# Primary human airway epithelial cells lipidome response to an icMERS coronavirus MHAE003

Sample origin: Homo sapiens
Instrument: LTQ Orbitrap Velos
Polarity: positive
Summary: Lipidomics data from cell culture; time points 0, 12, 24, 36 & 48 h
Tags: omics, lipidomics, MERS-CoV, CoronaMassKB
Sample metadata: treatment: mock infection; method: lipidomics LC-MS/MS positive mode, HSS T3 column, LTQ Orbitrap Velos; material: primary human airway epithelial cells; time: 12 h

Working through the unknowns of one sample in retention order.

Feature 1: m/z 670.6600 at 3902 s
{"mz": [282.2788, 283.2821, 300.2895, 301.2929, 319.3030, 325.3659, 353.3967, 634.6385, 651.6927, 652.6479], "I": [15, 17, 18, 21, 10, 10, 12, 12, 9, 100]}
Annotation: Losses from the precursor: H2O to 652.6479, 2 H2O to 634.6385.

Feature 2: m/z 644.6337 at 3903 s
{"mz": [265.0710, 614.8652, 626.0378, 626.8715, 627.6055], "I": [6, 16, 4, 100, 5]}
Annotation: Composition C43H82NO2+; not identified further. This scan alone may not settle the call. Some main peaks are unassigned, so the spectrum may be mixed.

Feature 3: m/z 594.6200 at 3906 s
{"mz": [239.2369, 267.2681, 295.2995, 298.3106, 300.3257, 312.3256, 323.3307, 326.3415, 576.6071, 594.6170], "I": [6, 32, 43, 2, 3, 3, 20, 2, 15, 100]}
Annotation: Ranked ion formulas (unconfirmed): C39H80NO2+ (100% of fragment height). Top candidate: [M+H]+ of C39H79NO2. If C39H80NO2+: main product ions: 576.6071 C39H78NO+, 326.3415 C21H44NO+, 323.3307 C22H43O+, 312.3256 C20H42NO+, 300.3257 C19H42NO+, 298.3106 C19H40NO+, 295.2995 C20H39O+, 267.2681 C18H35O+, 239.2369 C16H31O+.

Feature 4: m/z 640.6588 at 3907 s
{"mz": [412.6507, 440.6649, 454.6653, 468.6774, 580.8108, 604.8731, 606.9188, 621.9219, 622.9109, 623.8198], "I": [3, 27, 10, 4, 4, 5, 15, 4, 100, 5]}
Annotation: Best ion formula, uncertain: C41H86NO3+. This scan alone may not settle the call. Some main peaks are unassigned, so the spectrum may be mixed.

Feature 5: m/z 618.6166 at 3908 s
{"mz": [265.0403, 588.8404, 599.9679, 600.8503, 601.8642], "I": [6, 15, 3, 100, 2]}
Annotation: Composition C41H80NO2+; not identified further. This scan alone may not settle the call. Some main peaks are unassigned, so the spectrum may be mixed.

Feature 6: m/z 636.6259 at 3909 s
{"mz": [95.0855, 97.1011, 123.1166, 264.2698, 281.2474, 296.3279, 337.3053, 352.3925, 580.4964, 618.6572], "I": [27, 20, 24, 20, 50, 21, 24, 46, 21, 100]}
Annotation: Best ion formula, uncertain: C41H82NO3+.
Fragment ions: 352.3925 = C24H50N+ | 281.2474 = C18H33O2+ | 264.2698 = C18H34N+ | 123.1166 = C9H15+ | 97.1011 = C7H13+ | 95.0855 = C7H11+

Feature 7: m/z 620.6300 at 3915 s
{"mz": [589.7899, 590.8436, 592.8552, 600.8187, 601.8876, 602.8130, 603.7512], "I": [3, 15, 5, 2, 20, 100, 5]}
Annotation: Likely inorganic or metal-containing ion. This scan alone may not settle the call.

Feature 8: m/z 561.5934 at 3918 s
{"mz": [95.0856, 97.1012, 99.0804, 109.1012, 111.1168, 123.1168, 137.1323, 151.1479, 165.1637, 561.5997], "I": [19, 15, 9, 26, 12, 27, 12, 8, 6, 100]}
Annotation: Low-mass fragments fit 165.1637 C12H21+, 151.1479 C11H19+, 137.1323 C10H17+, 123.1168 C9H15+, 111.1168 C8H15+, 109.1012 C8H13+, 97.1012 C7H13+, 95.0856 C7H11+. Ranked ion formulas (unconfirmed): C39H77O+ (93% of fragment height).

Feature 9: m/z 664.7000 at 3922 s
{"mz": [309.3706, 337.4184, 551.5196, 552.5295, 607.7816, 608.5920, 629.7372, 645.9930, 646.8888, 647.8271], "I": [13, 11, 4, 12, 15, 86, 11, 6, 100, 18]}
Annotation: Likely inorganic or metal-containing ion.

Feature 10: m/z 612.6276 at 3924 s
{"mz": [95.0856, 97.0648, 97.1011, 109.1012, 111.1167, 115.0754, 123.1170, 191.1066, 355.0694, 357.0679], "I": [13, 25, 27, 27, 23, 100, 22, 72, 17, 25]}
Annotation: Ranked ion formulas (unconfirmed): C39H82NO3+ (73% of fragment height). Top candidate: [M+H]+ of C39H81NO3. If C39H82NO3+: peaks explained: 123.1170 C9H15+, 115.0754 C6H11O2+, 111.1167 C8H15+, 109.1012 C8H13+, 97.1011 C7H13+, 97.0648 C6H9O+, 95.0856 C7H11+.

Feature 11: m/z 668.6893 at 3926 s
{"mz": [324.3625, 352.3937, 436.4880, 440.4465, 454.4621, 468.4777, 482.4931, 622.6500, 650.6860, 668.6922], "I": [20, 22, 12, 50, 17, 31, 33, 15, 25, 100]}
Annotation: Best ion formula, uncertain: C43H90NO3+.
Fragment ions: 668.6922 = C43H90NO3+ (precursor) | 650.6860 = C43H88NO2+ (H2O lost) | 622.6500 = C41H84NO2+ (C2H6O lost) | 482.4931 = C31H64NO2+ (C12H26O lost) | 468.4777 = C30H62NO2+ | 454.4621 = C29H60NO2+ | 440.4465 = C28H58NO2+ | 436.4880 = C30H62N+ | 352.3937 = C24H50N+ | 324.3625 = C22H46N+

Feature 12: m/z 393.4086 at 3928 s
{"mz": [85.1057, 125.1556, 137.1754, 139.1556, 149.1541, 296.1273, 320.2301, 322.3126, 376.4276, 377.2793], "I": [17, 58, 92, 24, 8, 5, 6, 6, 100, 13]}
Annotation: Composition C27H53O+; not identified further. This scan alone may not settle the call. Some main peaks are unassigned, so the spectrum may be mixed.

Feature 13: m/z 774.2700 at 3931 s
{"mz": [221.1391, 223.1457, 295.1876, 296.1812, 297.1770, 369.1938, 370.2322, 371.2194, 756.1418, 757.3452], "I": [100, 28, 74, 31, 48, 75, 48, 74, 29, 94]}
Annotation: Likely siloxane background ion. This scan alone may not settle the call.

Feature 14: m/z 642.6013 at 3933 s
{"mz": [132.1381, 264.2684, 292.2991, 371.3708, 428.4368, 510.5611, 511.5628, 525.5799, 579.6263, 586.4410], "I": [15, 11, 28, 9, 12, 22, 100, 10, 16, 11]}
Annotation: Best ion formula, uncertain: C39H80NO5+.

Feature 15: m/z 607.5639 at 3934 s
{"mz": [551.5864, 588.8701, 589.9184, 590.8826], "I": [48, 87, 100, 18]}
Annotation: Composition C39H75O4+; not identified further. This scan alone may not settle the call.
